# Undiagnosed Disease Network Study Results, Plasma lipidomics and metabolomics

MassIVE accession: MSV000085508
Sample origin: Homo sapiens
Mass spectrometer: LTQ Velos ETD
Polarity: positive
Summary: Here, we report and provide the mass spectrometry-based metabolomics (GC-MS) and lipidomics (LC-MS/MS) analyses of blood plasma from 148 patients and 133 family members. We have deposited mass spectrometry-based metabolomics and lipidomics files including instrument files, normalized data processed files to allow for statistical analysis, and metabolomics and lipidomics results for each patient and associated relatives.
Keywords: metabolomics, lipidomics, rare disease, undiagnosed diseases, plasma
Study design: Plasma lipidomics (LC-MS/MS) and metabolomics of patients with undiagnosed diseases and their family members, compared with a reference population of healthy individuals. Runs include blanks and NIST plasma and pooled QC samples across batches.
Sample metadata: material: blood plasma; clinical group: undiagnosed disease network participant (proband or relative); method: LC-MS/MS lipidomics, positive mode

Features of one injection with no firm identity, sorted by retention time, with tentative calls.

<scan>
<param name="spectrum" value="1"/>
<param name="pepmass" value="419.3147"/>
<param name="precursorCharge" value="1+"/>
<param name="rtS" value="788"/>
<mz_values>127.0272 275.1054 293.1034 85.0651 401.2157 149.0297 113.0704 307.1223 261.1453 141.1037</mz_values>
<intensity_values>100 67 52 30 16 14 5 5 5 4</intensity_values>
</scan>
Ion formula C26H43O4+; adduct and structure open. A better scan would help confirm this. Much of the strong signal is not assigned to this ion.

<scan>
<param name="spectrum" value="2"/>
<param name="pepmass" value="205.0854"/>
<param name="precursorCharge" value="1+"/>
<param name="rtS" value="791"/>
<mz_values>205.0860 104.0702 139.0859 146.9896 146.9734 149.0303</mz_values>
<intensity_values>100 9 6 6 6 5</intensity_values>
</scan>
Ion formula probably C12H13O3+.

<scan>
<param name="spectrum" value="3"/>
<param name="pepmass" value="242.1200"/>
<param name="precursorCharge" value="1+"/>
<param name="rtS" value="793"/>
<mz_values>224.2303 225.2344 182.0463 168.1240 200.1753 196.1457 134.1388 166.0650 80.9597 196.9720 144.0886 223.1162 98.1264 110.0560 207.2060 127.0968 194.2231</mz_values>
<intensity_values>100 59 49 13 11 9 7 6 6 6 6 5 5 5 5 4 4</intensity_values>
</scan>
Ion formula probably C12H20NO2S+. A better scan would help confirm this. Much of the strong signal is not assigned to this ion.

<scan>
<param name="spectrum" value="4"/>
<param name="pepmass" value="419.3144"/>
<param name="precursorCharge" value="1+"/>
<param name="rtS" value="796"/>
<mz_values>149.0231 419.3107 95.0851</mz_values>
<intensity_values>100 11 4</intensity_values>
<label>"C8H5O3+" "precursor" "C7H11+"</label>
</scan>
Tentatively Diisononyl phthalate, CC(C)CCCCCCOC(=O)c1ccccc1C(=O)OCCCCCCC(C)C or a related isomer (C26H42O4, [M+H]+).
Ranked candidates for C26H42O4 [M+H]+: Diisononyl phthalate, CC(C)CCCCCCOC(=O)c1ccccc1C(=O)OCCCCCCC(C)C: 0.50 | 2-(16-methylheptadecoxycarbonyl)benzoic acid, CC(C)CCCCCCCCCCCCCCCOC(=O)c1ccccc1C(=O)O: 0.05 | Octyl decyl phthalate, CCCCCCCCCCOC(=O)c1ccccc1C(=O)OCCCCCCCC: 0.03 | other: 0.42

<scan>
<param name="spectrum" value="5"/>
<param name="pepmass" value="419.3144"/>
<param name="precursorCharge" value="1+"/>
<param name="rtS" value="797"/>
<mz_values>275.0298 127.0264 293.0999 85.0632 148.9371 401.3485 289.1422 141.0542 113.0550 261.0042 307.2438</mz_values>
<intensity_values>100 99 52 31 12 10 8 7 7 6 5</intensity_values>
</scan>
Ion formula C26H43O4+; adduct and structure open. A better scan would help confirm this. Much of the strong signal is not assigned to this ion.

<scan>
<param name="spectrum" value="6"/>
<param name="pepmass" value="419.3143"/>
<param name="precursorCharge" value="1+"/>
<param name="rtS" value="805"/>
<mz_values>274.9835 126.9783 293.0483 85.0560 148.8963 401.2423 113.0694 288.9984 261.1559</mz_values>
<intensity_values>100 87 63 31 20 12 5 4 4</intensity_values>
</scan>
Ion formula C26H43O4+; adduct and structure open. A better scan would help confirm this. Much of the strong signal is not assigned to this ion.

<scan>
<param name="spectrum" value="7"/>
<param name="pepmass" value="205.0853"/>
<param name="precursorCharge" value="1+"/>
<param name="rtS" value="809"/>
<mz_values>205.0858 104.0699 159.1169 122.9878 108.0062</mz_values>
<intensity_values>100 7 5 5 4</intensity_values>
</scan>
Ion formula probably C12H13O3+. A better scan would help confirm this.

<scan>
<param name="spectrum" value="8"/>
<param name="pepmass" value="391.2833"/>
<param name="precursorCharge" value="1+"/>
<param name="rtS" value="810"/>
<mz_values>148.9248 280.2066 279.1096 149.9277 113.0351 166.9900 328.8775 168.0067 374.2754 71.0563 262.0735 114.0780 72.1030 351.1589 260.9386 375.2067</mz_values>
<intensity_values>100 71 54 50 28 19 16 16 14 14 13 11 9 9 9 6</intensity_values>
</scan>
Ion formula probably C24H39O4+. A better scan would help confirm this. Much of the strong signal is not assigned to this ion.

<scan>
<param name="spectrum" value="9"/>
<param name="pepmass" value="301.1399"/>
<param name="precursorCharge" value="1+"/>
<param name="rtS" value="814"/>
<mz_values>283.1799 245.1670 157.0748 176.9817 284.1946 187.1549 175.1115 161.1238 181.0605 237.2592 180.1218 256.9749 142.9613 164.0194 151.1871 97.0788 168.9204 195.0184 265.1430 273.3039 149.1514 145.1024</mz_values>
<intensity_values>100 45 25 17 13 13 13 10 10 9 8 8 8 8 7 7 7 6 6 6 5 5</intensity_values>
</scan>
Ion formula C16H22NaO4+; adduct and structure open. This ion alone may not settle the call.

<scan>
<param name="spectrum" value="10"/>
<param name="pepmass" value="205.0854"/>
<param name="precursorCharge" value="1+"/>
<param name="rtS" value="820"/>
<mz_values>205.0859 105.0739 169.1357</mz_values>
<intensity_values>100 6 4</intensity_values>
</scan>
Ion formula probably C12H13O3+. A better scan would help confirm this.

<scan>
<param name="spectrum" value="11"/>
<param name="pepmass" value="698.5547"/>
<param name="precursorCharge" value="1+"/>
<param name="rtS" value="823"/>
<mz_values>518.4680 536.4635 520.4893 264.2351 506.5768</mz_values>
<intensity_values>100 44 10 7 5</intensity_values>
<label>"C34H62O3+•" "" "" "" ""</label>
</scan>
Ion formula C40H76NO8+; adduct and structure open. Class: Sphingolipids. A better scan would help confirm this.

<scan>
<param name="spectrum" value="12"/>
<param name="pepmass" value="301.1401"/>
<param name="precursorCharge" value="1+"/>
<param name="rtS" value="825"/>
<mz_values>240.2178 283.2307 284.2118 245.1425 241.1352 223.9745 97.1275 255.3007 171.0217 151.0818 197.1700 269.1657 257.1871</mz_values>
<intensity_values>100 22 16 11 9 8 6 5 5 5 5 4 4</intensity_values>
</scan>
Ion formula C16H22NaO4+; adduct and structure open. This ion alone may not settle the call.

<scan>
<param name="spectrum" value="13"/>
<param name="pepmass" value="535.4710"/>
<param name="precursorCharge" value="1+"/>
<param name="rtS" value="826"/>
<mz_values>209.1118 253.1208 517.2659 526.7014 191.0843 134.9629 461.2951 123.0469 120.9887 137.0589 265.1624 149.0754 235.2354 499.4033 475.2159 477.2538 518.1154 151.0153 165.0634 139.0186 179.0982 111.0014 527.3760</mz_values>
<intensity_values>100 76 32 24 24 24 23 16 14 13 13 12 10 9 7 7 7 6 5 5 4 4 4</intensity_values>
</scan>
Ion formula C34H63O4+; adduct and structure open. A better scan would help confirm this.

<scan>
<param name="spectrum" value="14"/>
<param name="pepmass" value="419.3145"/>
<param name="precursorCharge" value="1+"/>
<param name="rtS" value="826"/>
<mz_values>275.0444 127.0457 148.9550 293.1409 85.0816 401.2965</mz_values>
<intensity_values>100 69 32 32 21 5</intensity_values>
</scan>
Ion formula C26H43O4+; adduct and structure open. A better scan would help confirm this. Much of the strong signal is not assigned to this ion.

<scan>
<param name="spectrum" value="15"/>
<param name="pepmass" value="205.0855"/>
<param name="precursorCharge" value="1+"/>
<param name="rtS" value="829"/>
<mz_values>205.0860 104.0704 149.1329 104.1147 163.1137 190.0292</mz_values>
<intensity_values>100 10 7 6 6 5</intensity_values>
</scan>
Ion formula probably C12H13O3+. A better scan would help confirm this.

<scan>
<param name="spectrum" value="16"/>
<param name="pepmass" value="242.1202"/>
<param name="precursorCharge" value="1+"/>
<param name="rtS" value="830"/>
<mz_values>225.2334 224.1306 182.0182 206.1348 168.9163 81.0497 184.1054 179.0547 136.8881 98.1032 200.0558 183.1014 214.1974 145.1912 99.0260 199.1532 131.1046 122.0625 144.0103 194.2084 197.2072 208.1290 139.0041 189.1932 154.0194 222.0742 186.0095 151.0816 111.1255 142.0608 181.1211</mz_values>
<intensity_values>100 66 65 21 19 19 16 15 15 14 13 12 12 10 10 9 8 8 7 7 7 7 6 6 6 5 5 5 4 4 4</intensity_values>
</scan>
Ion formula probably C12H20NO2S+. A better scan would help confirm this. Much of the strong signal is not assigned to this ion.
